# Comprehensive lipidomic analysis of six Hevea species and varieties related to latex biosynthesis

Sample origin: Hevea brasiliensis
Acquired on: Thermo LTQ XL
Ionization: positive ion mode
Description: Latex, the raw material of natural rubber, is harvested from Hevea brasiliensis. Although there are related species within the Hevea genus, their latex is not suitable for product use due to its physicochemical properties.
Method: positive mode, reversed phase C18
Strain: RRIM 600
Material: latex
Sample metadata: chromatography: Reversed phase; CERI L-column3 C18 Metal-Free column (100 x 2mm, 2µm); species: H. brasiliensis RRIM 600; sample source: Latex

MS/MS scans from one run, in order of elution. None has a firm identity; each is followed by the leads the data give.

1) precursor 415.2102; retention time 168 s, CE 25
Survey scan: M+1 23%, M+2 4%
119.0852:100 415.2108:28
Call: Tentative composition C24H31O6+.
Candidates for C24H32O7 [M+H-H2O]+, with the chance of each: 0.36 Schizandrin, COc1cc2c(c(OC)c1OC)-c1c(cc(OC)c(OC)c1OC)CC(C)(O)C(C)C2; 0.64 none of these

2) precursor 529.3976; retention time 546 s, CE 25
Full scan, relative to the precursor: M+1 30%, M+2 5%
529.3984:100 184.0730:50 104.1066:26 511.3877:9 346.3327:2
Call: Formula candidates: C25H58N2O7P+ (84% of fragment height). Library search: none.

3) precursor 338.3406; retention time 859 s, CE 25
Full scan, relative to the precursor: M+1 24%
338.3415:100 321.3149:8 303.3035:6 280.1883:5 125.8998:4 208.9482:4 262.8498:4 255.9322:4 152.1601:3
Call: Losses from the precursor: H2O + NH3 to 303.3035. Ion formula C22H44NO+; adduct and structure open.

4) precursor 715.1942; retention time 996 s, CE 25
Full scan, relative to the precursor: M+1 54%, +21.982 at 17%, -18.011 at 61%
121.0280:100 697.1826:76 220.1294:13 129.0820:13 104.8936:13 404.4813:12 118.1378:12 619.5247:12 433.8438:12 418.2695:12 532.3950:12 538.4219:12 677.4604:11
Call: Losses from the precursor: H2O to 697.1826. Formula: undetermined. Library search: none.

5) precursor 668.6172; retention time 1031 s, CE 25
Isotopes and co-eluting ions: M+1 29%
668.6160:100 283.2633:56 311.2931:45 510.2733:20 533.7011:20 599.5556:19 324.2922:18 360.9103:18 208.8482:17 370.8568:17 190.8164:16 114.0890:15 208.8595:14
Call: Tentative composition C41H82NO5+.

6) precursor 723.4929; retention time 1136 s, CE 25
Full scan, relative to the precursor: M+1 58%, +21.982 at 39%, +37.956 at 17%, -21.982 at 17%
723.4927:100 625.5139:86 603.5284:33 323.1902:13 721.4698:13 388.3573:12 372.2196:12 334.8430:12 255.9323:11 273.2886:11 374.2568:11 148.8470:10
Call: Losses from the precursor: H3PO4 to 625.5139. Ion C39H73NaO8P+, likely [M+Na]+ of C39H73O8P; structure open.

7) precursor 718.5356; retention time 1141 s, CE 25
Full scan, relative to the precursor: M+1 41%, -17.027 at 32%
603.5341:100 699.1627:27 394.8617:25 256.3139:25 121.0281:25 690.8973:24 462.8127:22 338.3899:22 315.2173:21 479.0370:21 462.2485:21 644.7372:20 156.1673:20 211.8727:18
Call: Tentative composition C39H77NO8P+. A better scan would help confirm this. Some main peaks are unassigned, so the spectrum may be mixed.

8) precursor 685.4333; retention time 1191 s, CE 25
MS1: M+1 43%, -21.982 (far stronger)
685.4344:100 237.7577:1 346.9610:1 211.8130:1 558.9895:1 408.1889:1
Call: Tentative composition C42H63NaO4P+. Another ion of the same compound would help confirm this.

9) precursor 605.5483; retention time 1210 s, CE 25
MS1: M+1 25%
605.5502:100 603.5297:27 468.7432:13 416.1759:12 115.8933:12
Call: Tentative composition C39H73O4+. A better scan would help confirm this.

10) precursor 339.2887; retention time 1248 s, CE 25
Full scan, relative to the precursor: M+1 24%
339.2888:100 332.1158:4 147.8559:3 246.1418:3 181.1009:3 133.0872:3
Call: Tentative composition C21H39O3+.

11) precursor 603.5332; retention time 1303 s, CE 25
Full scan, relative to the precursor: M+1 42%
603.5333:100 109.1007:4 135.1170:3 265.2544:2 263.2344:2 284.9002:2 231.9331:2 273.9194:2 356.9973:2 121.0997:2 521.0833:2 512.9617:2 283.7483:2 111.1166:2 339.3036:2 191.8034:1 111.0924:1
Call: Ion formula C39H71O4+; adduct and structure open.

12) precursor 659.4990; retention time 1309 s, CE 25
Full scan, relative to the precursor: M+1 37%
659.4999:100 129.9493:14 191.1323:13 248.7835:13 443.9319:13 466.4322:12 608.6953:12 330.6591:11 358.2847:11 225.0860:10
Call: Tentative composition C39H72KO5+. Another ion of the same compound would help confirm this.

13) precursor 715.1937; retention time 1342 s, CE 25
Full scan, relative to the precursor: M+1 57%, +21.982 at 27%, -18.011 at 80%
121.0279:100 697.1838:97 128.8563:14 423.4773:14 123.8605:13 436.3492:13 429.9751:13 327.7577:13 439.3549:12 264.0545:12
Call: Formula candidates: C28H40KN2O17+ (55% of fragment height). The first would be C28H40N2O17 as [M+K]+. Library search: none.

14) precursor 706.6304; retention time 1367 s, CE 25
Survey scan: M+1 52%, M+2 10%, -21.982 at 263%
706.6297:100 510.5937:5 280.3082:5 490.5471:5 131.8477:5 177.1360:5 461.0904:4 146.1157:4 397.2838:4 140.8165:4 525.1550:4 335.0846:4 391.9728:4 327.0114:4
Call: Ion formula C42H85NNaO5+; adduct and structure open. Another ion of the same compound would help confirm this.

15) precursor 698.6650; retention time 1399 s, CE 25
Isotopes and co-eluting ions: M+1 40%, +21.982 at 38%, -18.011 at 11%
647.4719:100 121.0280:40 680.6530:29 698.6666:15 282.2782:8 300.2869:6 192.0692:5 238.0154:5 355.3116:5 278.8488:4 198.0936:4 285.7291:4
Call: Losses from the precursor: H2O to 680.6530. Ion formula C43H88NO5+; adduct and structure open. A better scan would help confirm this.

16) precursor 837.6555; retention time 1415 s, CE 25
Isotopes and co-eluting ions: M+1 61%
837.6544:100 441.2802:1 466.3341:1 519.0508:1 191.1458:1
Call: Tentative composition C51H90NaO7+. Another ion of the same compound would help confirm this.
